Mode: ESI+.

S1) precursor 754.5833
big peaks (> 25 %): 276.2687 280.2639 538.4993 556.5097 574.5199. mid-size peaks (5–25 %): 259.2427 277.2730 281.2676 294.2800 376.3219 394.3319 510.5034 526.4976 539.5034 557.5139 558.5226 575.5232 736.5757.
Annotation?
Tentative composition C43H80NO9+. A better scan would help confirm this. Eluted at 445 s.

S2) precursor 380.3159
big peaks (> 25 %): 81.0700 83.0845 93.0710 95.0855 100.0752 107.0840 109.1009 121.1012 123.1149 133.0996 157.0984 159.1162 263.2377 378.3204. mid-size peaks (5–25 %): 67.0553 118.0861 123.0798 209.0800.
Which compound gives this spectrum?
The ion is C23H42NO3+. Eluted at 353 s.

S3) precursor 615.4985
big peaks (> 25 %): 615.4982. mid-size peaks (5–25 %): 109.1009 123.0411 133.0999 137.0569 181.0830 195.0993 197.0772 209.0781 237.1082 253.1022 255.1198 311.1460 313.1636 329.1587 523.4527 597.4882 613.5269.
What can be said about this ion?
Tentative composition C39H67O5+. Eluted at 437 s.

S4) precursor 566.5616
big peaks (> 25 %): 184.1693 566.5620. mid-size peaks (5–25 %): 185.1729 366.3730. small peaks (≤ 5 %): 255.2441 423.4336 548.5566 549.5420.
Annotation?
Tentative formulas, best first: C35H72N3O2+ 0.10. Eluted at 359 s.

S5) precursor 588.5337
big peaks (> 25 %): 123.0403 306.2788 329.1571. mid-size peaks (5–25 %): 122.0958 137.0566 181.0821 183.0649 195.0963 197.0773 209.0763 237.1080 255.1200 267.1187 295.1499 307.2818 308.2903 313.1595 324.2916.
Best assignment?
Tentative composition C38H70NO3+. Much of the strong signal is not assigned to this ion. Eluted at 530 s.

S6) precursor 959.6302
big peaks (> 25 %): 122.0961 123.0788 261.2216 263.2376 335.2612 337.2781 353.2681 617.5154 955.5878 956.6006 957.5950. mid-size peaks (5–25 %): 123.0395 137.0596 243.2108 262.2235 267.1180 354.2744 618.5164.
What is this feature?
Low-mass fragments fit 137.0596 C8H9O2+, 122.0961 C8H12N+. Eluted at 415 s.

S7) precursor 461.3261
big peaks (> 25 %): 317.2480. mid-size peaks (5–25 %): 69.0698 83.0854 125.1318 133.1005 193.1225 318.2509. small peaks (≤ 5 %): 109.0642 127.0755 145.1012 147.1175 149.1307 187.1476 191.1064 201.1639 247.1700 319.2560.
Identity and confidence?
Low-mass fragments fit 133.1005 C10H13+, 125.1318 C9H17+, 83.0854 C6H11+, 69.0698 C5H9+. Eluted at 364 s.

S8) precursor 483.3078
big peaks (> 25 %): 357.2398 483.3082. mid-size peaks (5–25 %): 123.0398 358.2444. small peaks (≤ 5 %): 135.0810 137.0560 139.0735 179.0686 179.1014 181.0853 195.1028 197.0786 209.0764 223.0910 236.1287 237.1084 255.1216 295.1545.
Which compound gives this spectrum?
Tentative composition C30H43O5+. A better scan would help confirm this. Confidence 0.51. Eluted at 364 s.
Peak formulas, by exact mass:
  m/z 179.0686 C10H11O3+
  m/z 181.0853 C10H13O3+
  m/z 255.1216 C13H19O5+
  m/z 357.2398 C23H33O3+
  m/z 483.3082 precursor

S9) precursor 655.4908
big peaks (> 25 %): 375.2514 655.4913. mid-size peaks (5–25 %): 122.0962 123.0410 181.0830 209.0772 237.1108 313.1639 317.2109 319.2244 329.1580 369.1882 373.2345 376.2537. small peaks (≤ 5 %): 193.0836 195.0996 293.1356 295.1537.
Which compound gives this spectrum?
Low-mass fragments fit 122.0962 C8H12N+. Eluted at 461 s.

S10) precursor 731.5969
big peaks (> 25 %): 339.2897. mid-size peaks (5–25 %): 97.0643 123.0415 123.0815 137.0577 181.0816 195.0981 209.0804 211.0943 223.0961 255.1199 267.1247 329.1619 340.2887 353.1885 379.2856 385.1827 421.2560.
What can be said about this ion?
Low-mass fragments fit 97.0643 C6H9O+. Eluted at 365 s.

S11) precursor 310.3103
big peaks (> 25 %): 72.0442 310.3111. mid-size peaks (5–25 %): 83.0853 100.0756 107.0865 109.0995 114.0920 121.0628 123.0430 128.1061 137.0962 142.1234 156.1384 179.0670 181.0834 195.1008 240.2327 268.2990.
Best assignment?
Losses from the precursor: C2H2O to 268.2990. Low-mass fragments fit 100.0756 C5H10NO+, 83.0853 C6H11+, 72.0442 C3H6NO+. Eluted at 394 s.

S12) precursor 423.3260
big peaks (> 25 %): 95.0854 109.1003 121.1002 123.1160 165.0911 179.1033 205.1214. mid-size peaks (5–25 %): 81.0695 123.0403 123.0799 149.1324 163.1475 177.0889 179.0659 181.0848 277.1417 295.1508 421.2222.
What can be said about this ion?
Tentative composition C29H43O2+. Class: Prenol lipids. Confidence 0.84. Eluted at 400 s.
Peak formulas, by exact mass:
  m/z 81.0695 C6H9+
  m/z 95.0854 C7H11+
  m/z 109.1003 C8H13+
  m/z 121.1002 C9H13+
  m/z 123.1160 C9H15+
  m/z 149.1324 C11H17+
  m/z 163.1475 C12H19+
  m/z 165.0911 C10H13O2+
  m/z 205.1214 C13H17O2+
Ranked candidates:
  Vatiquinone, CC(C)=CCCC(C)=CCCC(C)=CCCC(C)(O)CCC1=C(C)C(=O)C(C)=C(C)C1=O as [M+H-H2O]+, p=25%
  CC(C)=CCCC(C)=CC=CC(C)=CCCC1(C)CCc2c(C)c(O)c(C)c(C)c2O1 as [M+H]+, p=11%
  none of these, p=64%

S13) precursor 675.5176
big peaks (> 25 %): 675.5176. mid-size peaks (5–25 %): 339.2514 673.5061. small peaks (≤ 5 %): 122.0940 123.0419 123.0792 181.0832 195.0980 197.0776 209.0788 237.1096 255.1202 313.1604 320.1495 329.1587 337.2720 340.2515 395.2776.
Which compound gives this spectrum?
No annotation. Eluted at 431 s.

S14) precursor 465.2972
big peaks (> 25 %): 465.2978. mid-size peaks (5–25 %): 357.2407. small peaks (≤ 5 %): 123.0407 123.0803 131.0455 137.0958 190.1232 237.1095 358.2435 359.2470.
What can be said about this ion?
Tentative composition C28H42NaO4+. Confidence 0.68. Eluted at 381 s.
Peak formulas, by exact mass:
  m/z 131.0455 C7H8NaO+
  m/z 357.2407 C23H33O3+
  m/z 465.2978 precursor

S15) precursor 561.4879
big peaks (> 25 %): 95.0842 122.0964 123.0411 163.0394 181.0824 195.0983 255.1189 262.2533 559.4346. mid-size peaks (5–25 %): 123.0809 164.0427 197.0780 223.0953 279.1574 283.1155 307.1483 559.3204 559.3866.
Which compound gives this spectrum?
Tentative composition C36H65O4+. Eluted at 449 s.

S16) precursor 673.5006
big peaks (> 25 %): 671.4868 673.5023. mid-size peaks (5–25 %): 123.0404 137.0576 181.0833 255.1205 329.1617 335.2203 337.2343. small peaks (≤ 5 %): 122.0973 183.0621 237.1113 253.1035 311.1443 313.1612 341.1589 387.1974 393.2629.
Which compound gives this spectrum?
Tentative composition C39H70NaO7+. Eluted at 419 s.

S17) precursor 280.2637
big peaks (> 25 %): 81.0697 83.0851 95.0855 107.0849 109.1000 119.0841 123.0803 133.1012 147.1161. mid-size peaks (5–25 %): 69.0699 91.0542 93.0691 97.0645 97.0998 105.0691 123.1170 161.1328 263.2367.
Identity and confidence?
A weak lead: FA 18:2 amide, C18H33NO, [M+H]+. Confidence 0.64. Eluted at 341 s.
Peak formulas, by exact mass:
  m/z 69.0699 C5H9+
  m/z 81.0697 C6H9+
  m/z 83.0851 C6H11+
  m/z 91.0542 C7H7+
  m/z 93.0691 C7H9+
  m/z 95.0855 C7H11+
  m/z 97.0645 C6H9O+
  m/z 97.0998 C7H13+
  m/z 105.0691 C8H9+
  m/z 107.0849 C8H11+
  m/z 109.1000 C8H13+
  m/z 119.0841 C9H11+
  m/z 123.1170 C9H15+
  m/z 133.1012 C10H13+
  m/z 147.1161 C11H15+
  m/z 263.2367 C18H31O+ (loss of NH3)

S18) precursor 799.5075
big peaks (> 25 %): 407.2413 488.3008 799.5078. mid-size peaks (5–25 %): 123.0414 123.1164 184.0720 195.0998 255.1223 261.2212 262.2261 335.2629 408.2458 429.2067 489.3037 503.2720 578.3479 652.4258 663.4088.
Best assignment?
Low-mass fragments fit 123.1164 C9H15+. Eluted at 397 s.

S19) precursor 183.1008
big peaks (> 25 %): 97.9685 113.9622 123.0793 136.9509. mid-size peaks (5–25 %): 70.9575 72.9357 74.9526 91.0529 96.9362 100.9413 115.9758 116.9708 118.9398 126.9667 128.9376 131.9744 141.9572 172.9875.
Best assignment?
No confident match or formula. Eluted at 577 s.

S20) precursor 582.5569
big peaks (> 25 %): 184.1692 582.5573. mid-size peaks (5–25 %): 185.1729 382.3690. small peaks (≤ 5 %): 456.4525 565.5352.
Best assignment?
Tentative composition C35H72N3O3+. A better scan would help confirm this. Confidence 0.72. Eluted at 348 s.
Peak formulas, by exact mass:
  m/z 184.1692 C11H22NO+
  m/z 582.5573 precursor

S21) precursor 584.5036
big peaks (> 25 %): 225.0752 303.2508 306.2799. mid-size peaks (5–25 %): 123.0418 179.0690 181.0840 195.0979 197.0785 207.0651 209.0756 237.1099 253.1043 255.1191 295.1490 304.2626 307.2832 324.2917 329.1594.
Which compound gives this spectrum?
Tentative composition C38H66NO3+. A better scan would help confirm this. Much of the strong signal is not assigned to this ion. Eluted at 427 s.

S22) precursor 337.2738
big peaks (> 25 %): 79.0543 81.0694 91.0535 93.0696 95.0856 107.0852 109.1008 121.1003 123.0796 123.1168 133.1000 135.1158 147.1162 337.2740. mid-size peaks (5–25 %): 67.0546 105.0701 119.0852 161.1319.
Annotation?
A weak lead: MG 18:2, C21H38O4, [M+H-H2O]+. Confidence 0.57. Eluted at 342 s.
Peak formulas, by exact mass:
  m/z 67.0546 C5H7+
  m/z 79.0543 C6H7+
  m/z 81.0694 C6H9+
  m/z 91.0535 C7H7+
  m/z 93.0696 C7H9+
  m/z 95.0856 C7H11+
  m/z 105.0701 C8H9+
  m/z 107.0852 C8H11+
  m/z 109.1008 C8H13+
  m/z 119.0852 C9H11+
  m/z 121.1003 C9H13+
  m/z 123.1168 C9H15+
  m/z 133.1000 C10H13+
  m/z 135.1158 C10H15+
  m/z 147.1162 C11H15+
  m/z 161.1319 C12H17+
  m/z 337.2740 precursor

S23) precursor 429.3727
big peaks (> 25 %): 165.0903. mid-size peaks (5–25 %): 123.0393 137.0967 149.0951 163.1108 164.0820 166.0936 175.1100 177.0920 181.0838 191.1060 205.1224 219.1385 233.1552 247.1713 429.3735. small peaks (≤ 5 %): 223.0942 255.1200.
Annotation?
Tentative formulas, best first: C29H49O2+ 0.88. If C29H49O2+: fragments: 205.1224 C13H17O2+, 191.1060 C12H15O2+, 175.1100 C12H15O+, 165.0903 C10H13O2+, 163.1108 C11H15O+, 149.0951 C10H13O+. Eluted at 478 s.

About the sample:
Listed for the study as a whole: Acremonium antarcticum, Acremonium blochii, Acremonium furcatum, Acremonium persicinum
Instrument: impact HD
Preparation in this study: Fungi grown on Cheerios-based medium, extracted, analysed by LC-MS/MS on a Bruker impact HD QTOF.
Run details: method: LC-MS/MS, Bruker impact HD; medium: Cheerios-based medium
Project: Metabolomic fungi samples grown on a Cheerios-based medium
